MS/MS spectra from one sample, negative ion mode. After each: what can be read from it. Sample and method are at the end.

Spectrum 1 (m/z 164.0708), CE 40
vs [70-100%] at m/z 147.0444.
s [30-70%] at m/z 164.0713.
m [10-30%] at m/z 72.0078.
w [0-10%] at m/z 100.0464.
Mass differences fit NH3 to 147.0444. The ion is C9H10NO2-. A better scan would help confirm this. Eluted at 6.7 min.

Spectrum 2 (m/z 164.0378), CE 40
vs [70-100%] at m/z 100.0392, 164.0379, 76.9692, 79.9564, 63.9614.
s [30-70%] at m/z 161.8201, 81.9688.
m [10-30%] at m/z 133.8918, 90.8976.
The ion is C5H10NO3S-. A better scan would help confirm this. Eluted at 9.8 min.

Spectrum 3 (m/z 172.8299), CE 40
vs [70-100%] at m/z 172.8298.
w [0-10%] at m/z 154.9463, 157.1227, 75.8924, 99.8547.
Reads as inorganic or metal-containing ion. Confidence 0.65. Eluted at 10.0 min.

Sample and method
Instrument: Thermo Q Exactive Orbitrap
Study design: Cell culture medium (DMEM with 10% fetal bovine serum) was treated with or without hydrogen peroxide to find catabolic products of tryptophan. The metabolomes of treated and untreated medium were compared by untargeted LC-MS.
Run details: run type: medium control; material: DMEM with 10% fetal bovine serum; chromatography: HILIC; SeQuant ZIC-pHILIC 5um polymer, 150x2.1mm; group: VEH
Data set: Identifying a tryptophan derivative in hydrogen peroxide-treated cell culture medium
